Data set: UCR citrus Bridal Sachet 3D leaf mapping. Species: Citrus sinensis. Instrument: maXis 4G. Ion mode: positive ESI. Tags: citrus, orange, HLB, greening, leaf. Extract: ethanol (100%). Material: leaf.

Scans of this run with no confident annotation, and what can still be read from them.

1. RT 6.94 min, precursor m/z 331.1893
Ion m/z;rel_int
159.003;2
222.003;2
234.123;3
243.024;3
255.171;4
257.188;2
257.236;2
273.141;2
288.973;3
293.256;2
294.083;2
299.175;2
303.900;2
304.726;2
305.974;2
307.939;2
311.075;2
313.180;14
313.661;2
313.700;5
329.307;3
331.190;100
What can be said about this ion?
Ion formula probably C20H27O4+.

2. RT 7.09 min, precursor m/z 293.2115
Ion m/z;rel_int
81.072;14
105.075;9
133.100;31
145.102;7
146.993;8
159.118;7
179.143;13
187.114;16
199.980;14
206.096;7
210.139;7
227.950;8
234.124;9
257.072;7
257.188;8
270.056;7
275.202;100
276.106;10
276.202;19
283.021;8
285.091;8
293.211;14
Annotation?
Ion C18H29O3+, likely [M+H]+ of C18H28O3; structure open. Confidence 0.79.
Peaks: 293.211 precursor; 275.202 C18H27O2+ (H2O lost); 257.188 C18H25O+ (2 H2O lost); 179.143 C12H19O+; 133.100 C10H13+

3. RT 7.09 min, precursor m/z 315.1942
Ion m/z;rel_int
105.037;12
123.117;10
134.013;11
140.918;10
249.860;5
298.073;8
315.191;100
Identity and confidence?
Ion formula probably C18H28NaO3+. This ion alone may not settle the call.

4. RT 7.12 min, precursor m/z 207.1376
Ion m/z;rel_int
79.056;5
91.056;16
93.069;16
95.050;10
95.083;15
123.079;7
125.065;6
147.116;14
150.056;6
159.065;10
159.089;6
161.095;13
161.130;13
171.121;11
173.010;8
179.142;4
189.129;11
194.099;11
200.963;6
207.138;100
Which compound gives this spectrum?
Ion formula probably C13H19O2+.

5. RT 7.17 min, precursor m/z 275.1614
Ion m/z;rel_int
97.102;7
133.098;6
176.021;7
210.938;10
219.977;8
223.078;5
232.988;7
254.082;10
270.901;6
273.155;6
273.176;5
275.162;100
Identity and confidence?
Composition C15H24NaO3+; not identified further. This ion alone may not settle the call.

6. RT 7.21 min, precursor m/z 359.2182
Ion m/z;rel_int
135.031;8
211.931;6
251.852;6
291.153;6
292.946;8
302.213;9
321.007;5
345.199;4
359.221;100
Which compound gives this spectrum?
Ion formula probably C22H31O4+. A better scan would help confirm this.

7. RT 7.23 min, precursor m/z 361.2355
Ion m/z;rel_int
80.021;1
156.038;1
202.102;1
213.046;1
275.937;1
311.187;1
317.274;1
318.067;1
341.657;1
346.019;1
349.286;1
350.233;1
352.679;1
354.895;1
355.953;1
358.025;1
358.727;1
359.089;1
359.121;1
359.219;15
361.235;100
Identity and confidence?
Ion formula probably C20H34NaO4+. A better scan would help confirm this.

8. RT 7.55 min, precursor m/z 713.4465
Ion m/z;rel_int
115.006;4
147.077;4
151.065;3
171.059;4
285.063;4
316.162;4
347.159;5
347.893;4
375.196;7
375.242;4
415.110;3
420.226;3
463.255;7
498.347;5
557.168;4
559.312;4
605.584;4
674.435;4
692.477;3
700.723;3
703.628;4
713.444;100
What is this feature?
Composition C36H66NaO12+; not identified further. This ion alone may not settle the call.

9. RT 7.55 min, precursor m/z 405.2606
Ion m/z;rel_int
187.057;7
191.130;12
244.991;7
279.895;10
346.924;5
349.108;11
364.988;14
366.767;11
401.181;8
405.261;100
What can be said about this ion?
Ion formula probably C22H38NaO5+. This ion alone may not settle the call.

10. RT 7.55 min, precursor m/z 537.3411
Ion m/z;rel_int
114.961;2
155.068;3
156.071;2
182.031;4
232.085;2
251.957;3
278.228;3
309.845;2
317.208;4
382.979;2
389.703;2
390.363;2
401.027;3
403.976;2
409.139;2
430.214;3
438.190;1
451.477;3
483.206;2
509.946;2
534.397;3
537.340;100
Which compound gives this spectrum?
Ion formula probably C28H50NaO8+. This ion alone may not settle the call.

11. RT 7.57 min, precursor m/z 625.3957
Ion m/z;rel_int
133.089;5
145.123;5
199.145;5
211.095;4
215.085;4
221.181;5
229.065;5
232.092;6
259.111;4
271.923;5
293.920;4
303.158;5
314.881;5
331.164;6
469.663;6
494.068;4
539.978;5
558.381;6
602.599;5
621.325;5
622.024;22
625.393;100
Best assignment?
Composition C32H58NaO10+; not identified further. This ion alone may not settle the call.

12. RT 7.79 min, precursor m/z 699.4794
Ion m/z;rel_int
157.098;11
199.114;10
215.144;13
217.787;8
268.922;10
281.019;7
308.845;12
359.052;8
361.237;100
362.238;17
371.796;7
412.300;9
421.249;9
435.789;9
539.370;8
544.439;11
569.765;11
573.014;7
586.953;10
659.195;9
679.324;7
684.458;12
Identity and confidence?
[2M+Na]+ of C20H34O4; best candidate, uncertain: CC(C)(C)CC(C)(C)c1ccc(OCCOCCOCCO)cc1. This ion alone may not settle the call. Confidence 0.70.
Peaks: 539.370 C32H52NaO5+; 361.237 C22H33O4+; 215.144 C15H19O+

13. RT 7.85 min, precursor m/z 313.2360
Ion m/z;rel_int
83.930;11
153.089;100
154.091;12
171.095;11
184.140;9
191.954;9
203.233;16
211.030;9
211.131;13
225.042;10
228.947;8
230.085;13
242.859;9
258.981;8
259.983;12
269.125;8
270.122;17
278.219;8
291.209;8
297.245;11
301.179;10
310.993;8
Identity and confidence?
Composition C16H34NaO4+; not identified further. This ion alone may not settle the call.

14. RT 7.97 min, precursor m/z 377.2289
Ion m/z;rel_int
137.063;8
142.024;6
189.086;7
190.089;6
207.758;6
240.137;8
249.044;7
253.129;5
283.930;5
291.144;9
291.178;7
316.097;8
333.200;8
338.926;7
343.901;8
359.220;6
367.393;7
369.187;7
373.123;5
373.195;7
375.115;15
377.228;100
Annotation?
Ion formula probably C20H34NaO5+. A better scan would help confirm this.

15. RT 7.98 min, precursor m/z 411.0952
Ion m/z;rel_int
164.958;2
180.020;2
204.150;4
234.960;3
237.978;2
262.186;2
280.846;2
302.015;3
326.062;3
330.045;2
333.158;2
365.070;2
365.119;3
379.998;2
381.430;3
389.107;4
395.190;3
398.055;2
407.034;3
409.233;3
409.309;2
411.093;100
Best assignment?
Ion formula probably C20H15F3N2NaO3+. This ion alone may not settle the call.

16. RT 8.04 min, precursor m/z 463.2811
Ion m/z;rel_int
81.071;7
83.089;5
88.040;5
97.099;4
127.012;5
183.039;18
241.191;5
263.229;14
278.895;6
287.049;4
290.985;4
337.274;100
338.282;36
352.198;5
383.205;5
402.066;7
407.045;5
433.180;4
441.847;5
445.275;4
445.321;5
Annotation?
Tentatively CCCCCC=CCC=CCCCCCCCC(=O)OCC(O)COP(=O)(O)OCC or a related isomer (C23H43O7P, [M+H]+). A better scan would help confirm this. Confidence 0.61.
Peaks: 337.274 C21H37O3+; 81.071 C6H9+
Possible structures for C23H43O7P [M+H]+ (probability): CCCCCC=CCC=CCCCCCCCC(=O)OCC(O)COP(=O)(O)OCC 0.61; something else 0.39

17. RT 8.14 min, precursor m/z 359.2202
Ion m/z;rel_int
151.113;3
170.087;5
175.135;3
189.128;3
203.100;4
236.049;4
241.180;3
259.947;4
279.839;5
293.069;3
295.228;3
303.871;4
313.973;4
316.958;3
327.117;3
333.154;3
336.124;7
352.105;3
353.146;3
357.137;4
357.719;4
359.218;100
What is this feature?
Ion formula probably C20H32NaO4+. A better scan would help confirm this.

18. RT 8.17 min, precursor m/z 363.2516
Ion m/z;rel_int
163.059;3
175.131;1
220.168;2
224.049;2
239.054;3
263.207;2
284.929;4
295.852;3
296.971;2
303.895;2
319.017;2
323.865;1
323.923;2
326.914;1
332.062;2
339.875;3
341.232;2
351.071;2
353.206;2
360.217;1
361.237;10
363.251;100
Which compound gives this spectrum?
Ion formula probably C20H36NaO4+. A better scan would help confirm this.

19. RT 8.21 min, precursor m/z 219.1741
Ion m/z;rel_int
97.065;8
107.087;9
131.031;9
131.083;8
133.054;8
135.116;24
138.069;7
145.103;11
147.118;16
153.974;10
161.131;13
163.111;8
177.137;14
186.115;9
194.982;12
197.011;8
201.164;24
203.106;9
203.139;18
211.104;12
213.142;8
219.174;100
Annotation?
Composition C15H23O+; not identified further.

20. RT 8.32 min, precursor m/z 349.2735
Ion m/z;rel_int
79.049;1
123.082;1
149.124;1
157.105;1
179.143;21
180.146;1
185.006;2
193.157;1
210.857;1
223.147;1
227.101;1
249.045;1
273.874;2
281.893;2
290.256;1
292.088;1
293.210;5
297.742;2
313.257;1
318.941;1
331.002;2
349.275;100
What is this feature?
Ion formula probably C22H37O3+. Confidence 0.72.
Peaks: 349.275 precursor; 293.210 C18H29O3+ (C4H8 lost); 193.157 C13H21O+; 179.143 C12H19O+
Possible structures for C22H36O3 [M+H]+ (probability): 12,15-Epoxy-13,14-dimethyleicosa-10,12,14-trienoic acid, CCCCCc1oc(C=CCCCCCCCCC(=O)O)c(C)c1C 0.15; CCCC=Cc1oc(CCCCCCCCCCC(=O)O)c(C)c1C 0.08; something else 0.77

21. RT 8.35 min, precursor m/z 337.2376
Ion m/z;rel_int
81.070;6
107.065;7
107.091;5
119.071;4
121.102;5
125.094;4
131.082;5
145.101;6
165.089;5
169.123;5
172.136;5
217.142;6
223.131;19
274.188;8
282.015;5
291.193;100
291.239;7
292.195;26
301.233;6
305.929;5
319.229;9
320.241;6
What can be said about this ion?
Ion C20H33O4+, likely [M+H]+ of C20H32O4; structure open. Confidence 0.72.
Peaks: 291.193 C18H27O3+ (C2H6O lost); 223.131 C13H19O3+; 217.142 C11H21O4+; 169.123 C10H17O2+; 145.101 C11H13+; 119.071 C5H11O3+; 81.070 C6H9+

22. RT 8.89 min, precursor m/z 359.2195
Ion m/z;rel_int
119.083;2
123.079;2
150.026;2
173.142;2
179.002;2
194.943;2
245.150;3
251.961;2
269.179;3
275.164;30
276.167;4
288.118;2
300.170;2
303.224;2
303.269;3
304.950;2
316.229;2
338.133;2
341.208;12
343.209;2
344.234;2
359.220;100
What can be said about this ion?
Ion formula probably C22H31O4+. A better scan would help confirm this. Confidence 0.72.
Peaks: 359.220 precursor; 341.208 C22H29O3+ (H2O lost); 275.164 C17H23O3+ (C5H8O lost); 123.079 C8H11O+
Possible structures for C22H30O4 [M+H]+ (probability): C=C(C)C1CC23C(=O)C(C(=O)C(C)CC)=C(O)C(C)(CC2C1(C)C)C3=O 0.09; CCC(C)C(=O)c1c(O)cc(OC)c2c1OC1(C)C=CC(C(C)C)CC21 0.04; COc1cc(O)c(C(=O)CC(C)C)c2c1C1CC(C(C)C)C=CC1(C)O2 0.03; lalibinone C, C=C(C)C1CC23C(=O)C(C)(CC2C1(C)C)C(=O)C(C(=O)C(C)CC)=C3O 0.03; something else 0.81
